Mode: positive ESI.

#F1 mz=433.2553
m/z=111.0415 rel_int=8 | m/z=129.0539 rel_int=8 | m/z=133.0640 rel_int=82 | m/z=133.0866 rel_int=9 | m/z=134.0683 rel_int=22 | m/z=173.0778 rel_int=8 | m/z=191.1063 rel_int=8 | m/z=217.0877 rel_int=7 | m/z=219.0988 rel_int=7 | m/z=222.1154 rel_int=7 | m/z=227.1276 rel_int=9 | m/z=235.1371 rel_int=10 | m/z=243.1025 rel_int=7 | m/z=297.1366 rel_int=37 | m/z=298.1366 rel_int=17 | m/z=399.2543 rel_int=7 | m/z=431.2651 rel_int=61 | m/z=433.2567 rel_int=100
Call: Low-mass fragments fit 133.0866 C6H13O3+. No formula scored well. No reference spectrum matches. tR 5.3 min.

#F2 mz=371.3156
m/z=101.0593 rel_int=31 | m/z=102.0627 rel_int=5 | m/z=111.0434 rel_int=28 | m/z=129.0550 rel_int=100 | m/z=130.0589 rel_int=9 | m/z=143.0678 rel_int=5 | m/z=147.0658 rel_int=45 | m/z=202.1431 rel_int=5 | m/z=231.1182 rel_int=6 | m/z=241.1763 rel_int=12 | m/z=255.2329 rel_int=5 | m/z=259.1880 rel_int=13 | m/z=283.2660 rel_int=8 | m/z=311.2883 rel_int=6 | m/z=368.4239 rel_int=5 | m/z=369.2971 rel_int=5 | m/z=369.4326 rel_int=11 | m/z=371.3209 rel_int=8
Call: Tentative composition C22H43O4+. This spectrum alone may not be enough to confirm it. Estimated probability 0.61. tR 8.7 min.
Possible structures for C22H42O4 [M+H]+ (probability): Di(2-ethylhexyl) adipate, CCCCC(CC)COC(=O)CCCCC(=O)OCC(CC)CCCC, p=30%; Dioctyl adipate, CCCCCCCCOC(=O)CCCCC(=O)OCCCCCCCC, p=4%; something else, p=66%

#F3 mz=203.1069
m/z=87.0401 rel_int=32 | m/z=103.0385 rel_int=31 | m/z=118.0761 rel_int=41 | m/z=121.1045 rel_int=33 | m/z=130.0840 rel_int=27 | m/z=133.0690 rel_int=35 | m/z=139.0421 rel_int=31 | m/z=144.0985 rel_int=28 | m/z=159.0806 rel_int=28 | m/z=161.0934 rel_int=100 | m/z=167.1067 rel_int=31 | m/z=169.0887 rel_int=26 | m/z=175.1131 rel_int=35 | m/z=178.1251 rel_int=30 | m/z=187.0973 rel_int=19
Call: Tentative composition C13H15O2+. Some main peaks are unassigned, so the spectrum may be mixed. tR 6.4 min.

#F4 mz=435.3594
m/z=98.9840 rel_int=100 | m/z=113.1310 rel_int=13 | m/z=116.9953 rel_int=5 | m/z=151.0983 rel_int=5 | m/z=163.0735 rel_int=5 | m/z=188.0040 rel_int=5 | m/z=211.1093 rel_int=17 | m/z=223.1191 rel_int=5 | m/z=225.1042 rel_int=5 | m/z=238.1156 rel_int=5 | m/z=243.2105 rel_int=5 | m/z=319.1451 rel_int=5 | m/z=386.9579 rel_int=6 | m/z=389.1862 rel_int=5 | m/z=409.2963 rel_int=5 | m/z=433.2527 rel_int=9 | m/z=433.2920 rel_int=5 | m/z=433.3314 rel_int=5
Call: [M+H]+ of C24H51O4P; best candidate, uncertain: Tris(2-ethylhexyl)phosphate, CCCCC(CC)COP(=O)(OCC(CC)CCCC)OCC(CC)CCCC. Likely class: Organic phosphoric acids and derivatives. Estimated probability 0.62. tR 9.4 min.
Possible structures for C24H51O4P [M+H]+ (probability): Tris(2-ethylhexyl)phosphate, CCCCC(CC)COP(=O)(OCC(CC)CCCC)OCC(CC)CCCC, p=62%; trioctyl phosphate, CCCCCCCCOP(=O)(OCCCCCCCC)OCCCCCCCC, p=8%; something else, p=30%

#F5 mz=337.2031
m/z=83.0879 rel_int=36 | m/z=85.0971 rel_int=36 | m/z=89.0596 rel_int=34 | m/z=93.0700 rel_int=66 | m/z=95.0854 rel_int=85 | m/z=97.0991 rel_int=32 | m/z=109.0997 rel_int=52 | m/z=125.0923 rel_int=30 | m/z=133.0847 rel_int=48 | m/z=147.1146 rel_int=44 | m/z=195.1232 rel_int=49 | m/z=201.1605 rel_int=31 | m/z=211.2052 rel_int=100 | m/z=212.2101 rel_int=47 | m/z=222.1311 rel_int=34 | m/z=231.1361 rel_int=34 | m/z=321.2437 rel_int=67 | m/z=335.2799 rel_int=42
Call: Low-mass fragments fit 95.0854 C7H11+, 93.0700 C7H9+, 89.0596 C4H9O2+. Possible markers: 89.0596 (polyethylene glycol unit). No formula scored well. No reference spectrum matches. tR 6.3 min.

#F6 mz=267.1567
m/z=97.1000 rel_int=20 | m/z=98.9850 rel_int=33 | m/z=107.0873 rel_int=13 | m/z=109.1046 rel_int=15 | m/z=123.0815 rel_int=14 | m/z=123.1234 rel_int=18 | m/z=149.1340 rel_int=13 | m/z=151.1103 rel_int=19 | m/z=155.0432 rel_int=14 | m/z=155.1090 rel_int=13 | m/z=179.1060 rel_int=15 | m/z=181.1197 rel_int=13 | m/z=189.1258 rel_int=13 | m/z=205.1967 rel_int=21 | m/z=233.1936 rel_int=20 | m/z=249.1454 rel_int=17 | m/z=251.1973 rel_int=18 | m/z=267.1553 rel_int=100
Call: Mass differences fit H2O to 249.1454. Tentative composition C13H24NaO4+. tR 6.1 min.

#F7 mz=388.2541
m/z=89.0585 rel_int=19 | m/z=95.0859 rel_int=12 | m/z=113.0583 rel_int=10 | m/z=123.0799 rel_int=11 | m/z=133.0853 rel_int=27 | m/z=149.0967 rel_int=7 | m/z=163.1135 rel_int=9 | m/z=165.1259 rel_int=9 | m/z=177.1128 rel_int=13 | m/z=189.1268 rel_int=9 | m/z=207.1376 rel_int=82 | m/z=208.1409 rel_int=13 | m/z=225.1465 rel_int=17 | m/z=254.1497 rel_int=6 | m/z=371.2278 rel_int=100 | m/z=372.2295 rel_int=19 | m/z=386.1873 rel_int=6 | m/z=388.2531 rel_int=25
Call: Mass differences fit NH3 to 371.2278. Likely Octaethylene glycol, OCCOCCOCCOCCOCCOCCOCCOCCO (C16H34O9, [M+NH4]+). Likely class: Organooxygen compounds. Estimated probability 0.81. tR 3.0 min.
Possible structures for C16H34O9 [M+NH4]+ (probability): Octaethylene glycol, OCCOCCOCCOCCOCCOCCOCCOCCO, p=81%; something else, p=19%

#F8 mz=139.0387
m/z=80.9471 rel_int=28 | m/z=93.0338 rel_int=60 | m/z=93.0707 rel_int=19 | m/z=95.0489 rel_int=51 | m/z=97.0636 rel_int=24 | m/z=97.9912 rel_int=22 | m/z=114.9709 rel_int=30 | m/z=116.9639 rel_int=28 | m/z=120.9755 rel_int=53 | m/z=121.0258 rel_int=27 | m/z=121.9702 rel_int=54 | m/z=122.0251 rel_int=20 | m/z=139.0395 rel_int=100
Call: Mass differences fit CO2 to 95.0489, CH2O2 to 93.0338. Likely formula C7H6O3 ([M+H]+, ion C7H7O3+). tR 1.3 min.

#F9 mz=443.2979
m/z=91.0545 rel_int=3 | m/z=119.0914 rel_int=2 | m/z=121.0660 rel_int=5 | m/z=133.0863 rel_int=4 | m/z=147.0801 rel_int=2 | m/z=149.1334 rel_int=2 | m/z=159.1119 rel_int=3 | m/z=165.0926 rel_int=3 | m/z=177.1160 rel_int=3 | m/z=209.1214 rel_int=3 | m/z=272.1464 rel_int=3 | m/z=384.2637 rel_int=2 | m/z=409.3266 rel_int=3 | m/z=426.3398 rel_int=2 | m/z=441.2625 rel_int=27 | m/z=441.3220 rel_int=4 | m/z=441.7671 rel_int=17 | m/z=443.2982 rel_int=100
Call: Ion formula C22H44NaO7+; adduct and structure open. Another ion of the same compound would help confirm this. tR 6.7 min.

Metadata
Listed for the study as a whole: Homo sapiens, environmental samples
Acquired on: maXis
Preparation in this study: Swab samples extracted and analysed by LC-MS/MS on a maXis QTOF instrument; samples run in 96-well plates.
Sample metadata: material: house floor surface
Data set: Amazon skin and environmental samples
